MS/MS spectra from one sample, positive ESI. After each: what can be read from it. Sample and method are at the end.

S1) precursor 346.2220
- 81.071   34
- 83.050   12
- 84.046   12
- 84.082   72
- 85.030   18
- 86.098   60
- 95.087   16
- 102.092   999 <C5H12NO+>
- 103.096   42
- 110.072   12
- 114.093   51
- 116.072   43
- 118.088   18
- 123.119   165
- 124.121   15
- 126.056   10
- 128.109   38
- 130.066   14
- 132.103   22
- 136.077   50
- 137.080   20
- 138.056   11
- 140.070   10
- 145.050   67 <C6H9O4+>
- 151.075   285 <C9H11O2+>
- 156.079   16
- 169.088   14
- 177.063   11
- 188.073   14
- 189.124   12
- 200.106   39
- 215.068   16
- 346.223   558 <precursor>
Assignment: Ion C17H32NO6+, likely [M+H]+ of C17H31NO6; structure open. A better scan would help confirm this. RT = 1.1 min.
Chance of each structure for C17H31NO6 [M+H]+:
CC1(C)CC(OC(=O)CCC(=O)OCCO)CC(C)(C)N1CCO (in silico) (14%)
CC1(C)CC(OCCOC(=O)CCC(=O)O)CC(C)(C)N1CCO (in silico) (5%)
none of these (81%)

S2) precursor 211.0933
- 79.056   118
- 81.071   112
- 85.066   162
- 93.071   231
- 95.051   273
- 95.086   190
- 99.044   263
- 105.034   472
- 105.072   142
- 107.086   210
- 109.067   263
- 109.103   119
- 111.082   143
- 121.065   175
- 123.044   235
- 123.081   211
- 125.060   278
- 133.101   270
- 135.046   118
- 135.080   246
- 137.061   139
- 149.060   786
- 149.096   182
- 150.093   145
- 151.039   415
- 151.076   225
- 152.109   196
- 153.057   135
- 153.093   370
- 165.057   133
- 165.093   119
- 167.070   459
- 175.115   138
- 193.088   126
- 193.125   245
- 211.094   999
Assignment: Best ion formula, uncertain: C9H16NaO4+. This spectrum alone may not be enough to confirm it. RT = 1.1 min

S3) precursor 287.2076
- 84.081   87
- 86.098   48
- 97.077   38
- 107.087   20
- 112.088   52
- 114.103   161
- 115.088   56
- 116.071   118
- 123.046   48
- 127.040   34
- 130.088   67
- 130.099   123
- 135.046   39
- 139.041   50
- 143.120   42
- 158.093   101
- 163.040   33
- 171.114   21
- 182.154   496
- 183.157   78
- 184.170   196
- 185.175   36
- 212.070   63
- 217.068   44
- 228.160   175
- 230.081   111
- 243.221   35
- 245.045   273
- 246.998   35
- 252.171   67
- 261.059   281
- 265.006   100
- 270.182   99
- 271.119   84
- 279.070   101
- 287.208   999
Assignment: Losses from the precursor: NH3 to 270.182, H2O + NH3 to 252.171. Low-mass fragments fit 158.093 C6H12N3O2+, 116.071 C5H10NO2+, 114.103 C5H12N3+, 84.081 C5H10N+. Possible markers: 84.081 (lysine or pipecolate immonium). No confident formula. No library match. RT = 1.1 min

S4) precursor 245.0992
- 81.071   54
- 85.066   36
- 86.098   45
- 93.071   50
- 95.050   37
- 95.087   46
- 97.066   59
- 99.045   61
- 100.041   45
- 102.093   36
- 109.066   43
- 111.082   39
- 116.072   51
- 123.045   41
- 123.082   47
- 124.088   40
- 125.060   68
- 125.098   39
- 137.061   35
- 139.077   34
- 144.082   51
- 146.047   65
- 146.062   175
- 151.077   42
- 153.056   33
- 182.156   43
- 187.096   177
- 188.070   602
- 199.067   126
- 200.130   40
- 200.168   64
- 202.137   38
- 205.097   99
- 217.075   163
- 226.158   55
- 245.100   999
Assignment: Ion formula C9H18NaO6+; adduct and structure open. Another ion of the same compound would help confirm this. RT = 1.1 min

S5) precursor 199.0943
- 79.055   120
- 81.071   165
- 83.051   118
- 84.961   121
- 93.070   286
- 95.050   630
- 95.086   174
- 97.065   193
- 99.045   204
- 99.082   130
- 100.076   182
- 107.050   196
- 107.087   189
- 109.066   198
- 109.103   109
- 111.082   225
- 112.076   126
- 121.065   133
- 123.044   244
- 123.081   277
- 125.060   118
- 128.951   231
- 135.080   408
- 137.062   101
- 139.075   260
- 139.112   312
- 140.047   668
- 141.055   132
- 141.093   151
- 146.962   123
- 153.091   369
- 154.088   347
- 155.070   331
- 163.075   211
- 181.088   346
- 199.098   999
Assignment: Low-mass fragments fit 141.055 C7H9O3+, 125.060 C7H9O2+, 123.044 C7H7O2+. No confident formula. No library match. RT = 1.2 min

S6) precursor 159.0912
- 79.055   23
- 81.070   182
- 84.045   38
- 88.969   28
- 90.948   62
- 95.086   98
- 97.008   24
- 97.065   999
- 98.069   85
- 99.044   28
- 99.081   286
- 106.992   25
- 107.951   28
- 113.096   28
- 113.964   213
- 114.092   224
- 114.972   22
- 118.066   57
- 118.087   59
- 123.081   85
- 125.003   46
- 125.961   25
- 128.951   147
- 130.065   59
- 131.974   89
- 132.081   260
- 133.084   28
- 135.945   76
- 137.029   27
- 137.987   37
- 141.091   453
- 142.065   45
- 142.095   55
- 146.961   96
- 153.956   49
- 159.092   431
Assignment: Best ion formula, uncertain: C10H11N2+. A better scan would help confirm this. Much of the strong signal is not assigned to this ion. RT = 1.2 min

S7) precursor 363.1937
- 118.066   11
- 120.082   25
- 132.103   12
- 144.082   11
- 146.060   174 <C9H8NO+>
- 159.093   12
- 167.073   27
- 185.043   12
- 185.118   50 <C10H17O3+>
- 188.047   26
- 188.071   927 <C11H10NO2+>
- 189.074   144
- 190.078   11
- 203.053   43
- 205.097   297 <C11H13N2O2+>
- 206.101   47
- 232.086   11
- 303.109   50
- 303.141   999
- 304.145   180
- 304.217   53
- 305.149   17
Assignment: Best ion formula, uncertain: C19H27N2O5+. RT = 1.2 min

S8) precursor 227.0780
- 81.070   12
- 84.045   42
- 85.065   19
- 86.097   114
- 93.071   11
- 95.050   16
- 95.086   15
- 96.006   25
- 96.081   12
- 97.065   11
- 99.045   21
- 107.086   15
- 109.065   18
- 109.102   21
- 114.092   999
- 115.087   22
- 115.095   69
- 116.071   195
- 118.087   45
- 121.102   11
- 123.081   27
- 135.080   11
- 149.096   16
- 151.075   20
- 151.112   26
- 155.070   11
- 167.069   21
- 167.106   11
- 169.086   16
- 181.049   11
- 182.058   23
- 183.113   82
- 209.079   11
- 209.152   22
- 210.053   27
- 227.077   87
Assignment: Best ion formula, uncertain: C11H12N2NaO2+. This spectrum alone may not be enough to confirm it. RT = 1.2 min

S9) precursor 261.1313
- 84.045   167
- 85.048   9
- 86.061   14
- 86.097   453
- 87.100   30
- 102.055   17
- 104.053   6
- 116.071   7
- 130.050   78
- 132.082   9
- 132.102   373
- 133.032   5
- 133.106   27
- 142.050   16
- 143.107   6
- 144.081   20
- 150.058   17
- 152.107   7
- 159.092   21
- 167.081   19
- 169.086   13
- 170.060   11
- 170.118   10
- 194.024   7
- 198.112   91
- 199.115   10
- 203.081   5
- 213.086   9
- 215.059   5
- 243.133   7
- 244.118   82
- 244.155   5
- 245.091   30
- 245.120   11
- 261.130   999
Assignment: Low-mass fragments fit 132.102 C6H14NO2+, 86.097 C5H12N+, 84.045 C4H6NO+. Possible markers: 86.097 (leucine or isoleucine immonium), 84.045 (glutamate or glutamine fragment). No confident formula. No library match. RT = 1.2 min

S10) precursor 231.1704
- 81.071   44
- 83.038   45
- 84.046   115
- 84.961   82
- 85.030   51
- 85.066   48 <C5H9O+>
- 86.097   999 <C5H12N+>
- 87.101   142
- 94.066   45
- 95.050   117
- 95.087   116
- 97.066   110
- 98.062   151
- 99.045   83
- 107.087   46 <C8H11+>
- 109.066   101
- 111.082   210
- 113.061   115
- 116.072   234
- 117.076   112
- 123.082   71
- 127.077   46
- 128.036   47
- 132.102   886 <C6H14NO2+ loss of C5H9NO>
- 137.061   81
- 139.077   53 <C8H11O2+ loss of C3H12N2O>
- 142.052   90
- 151.077   126
- 167.072   43
- 170.119   45
- 171.066   62
- 185.057   79
- 185.165   253 <C10H21N2O+ loss of CH2O2>
- 195.104   46
- 197.084   102
- 231.174   865
Assignment: Ion C11H23N2O3+, likely [M+H]+ of C11H22N2O3; structure open. Class: Carboxylic acids and derivatives. RT = 1.2 min.
Chance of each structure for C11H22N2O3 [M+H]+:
2-(5-aminopentanoylamino)-4-methylpentanoic acid, CC(C)CC(NC(=O)CCCCN)C(=O)O (14%)
Valylleucine, CC(C)CC(NC(=O)C(N)C(C)C)C(=O)O (6%)
none of these (80%)

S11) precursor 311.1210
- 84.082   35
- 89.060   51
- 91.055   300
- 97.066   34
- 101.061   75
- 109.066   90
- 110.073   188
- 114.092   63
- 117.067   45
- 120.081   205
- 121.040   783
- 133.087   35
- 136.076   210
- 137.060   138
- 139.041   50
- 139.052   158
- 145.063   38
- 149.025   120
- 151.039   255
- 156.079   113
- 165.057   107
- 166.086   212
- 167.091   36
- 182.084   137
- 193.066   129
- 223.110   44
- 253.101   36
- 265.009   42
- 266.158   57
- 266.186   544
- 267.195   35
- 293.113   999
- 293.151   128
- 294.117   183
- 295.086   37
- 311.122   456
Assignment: Low-mass fragments fit 136.076 C8H10NO+, 120.081 C8H10N+, 91.055 C7H7+, 89.060 C4H9O2+. Possible markers: 136.076 (tyrosine immonium), 120.081 (phenylalanine immonium), 91.055 (benzyl or tropylium). No confident formula. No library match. RT = 1.2 min

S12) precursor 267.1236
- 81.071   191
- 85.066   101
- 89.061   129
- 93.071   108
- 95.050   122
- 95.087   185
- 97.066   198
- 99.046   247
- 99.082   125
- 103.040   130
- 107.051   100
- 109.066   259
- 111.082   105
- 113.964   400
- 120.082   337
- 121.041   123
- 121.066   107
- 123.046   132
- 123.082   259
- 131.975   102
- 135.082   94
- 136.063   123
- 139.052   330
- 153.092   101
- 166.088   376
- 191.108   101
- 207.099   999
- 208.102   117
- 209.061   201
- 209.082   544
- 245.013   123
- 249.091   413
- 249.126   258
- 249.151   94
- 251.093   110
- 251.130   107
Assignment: Losses from the precursor: C6H10O4 to 121.066. No confident formula. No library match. RT = 1.2 min

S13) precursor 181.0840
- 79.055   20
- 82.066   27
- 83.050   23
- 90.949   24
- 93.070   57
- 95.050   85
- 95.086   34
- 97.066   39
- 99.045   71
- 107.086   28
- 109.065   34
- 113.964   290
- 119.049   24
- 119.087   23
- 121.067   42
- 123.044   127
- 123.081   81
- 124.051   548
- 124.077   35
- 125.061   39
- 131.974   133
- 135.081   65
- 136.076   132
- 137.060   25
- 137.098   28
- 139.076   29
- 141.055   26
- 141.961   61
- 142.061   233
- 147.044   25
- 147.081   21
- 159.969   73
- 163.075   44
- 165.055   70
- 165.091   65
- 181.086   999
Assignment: Low-mass fragments fit 142.061 C5H8N3O2+, 135.081 C9H11O+, 124.051 C5H6N3O+, 123.044 C7H7O2+, 109.065 C7H9O+, 99.045 C5H7O2+, 95.086 C7H11+. No confident formula. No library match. RT = 1.2 min

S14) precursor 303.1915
- 81.070   14
- 84.081   17
- 97.005   164
- 99.081   26
- 111.021   160
- 114.055   148 <C5H8NO2+>
- 115.087   55 <C5H11N2O+>
- 116.071   999 <C5H10NO2+>
- 117.074   44
- 123.044   52 <C7H7O2+>
- 128.071   46 <C6H10NO2+>
- 133.097   23
- 139.039   31
- 142.123   24
- 144.081   12
- 147.044   33
- 151.039   145 <C8H7O3+>
- 152.043   15
- 156.139   13
- 163.039   11
- 165.055   17
- 172.060   65 <C7H10NO4+>
- 181.049   19
- 187.108   16
- 188.128   26
- 189.087   52 <C7H13N2O4+>
- 191.083   12
- 193.049   15
- 195.078   104
- 209.094   49
- 240.159   13
- 269.186   13
- 285.075   10
- 285.181   21
- 287.196   19
- 303.192   157 <precursor>
Assignment: Ion C14H27N2O5+, likely [M+H]+ of C14H26N2O5; structure open. A better scan would help confirm this. RT = 1.2 min.
Chance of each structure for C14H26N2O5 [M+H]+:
9-[[(1S)-4-amino-1-carboxybutyl]amino]-9-oxononanoic acid, NCCCC(NC(=O)CCCCCCCC(=O)O)C(=O)O (23%)
none of these (77%)

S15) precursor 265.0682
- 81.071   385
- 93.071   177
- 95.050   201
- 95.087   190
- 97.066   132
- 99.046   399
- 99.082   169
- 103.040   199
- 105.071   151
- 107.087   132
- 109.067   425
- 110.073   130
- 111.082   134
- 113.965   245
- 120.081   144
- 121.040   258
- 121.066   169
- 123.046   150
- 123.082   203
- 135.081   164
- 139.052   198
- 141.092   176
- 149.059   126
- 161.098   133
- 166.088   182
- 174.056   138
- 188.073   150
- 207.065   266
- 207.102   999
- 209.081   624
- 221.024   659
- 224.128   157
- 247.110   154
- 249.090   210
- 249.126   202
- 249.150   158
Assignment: Low-mass fragments fit 135.081 C9H11O+. No confident formula. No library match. RT = 1.2 min

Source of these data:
Listed for the study as a whole: Homo sapiens, environmental samples
MS platform: Orbitrap (Q-Exactive)
Study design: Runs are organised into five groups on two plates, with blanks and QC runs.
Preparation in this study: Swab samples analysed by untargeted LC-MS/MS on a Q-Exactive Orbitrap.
Material: swab
MassIVE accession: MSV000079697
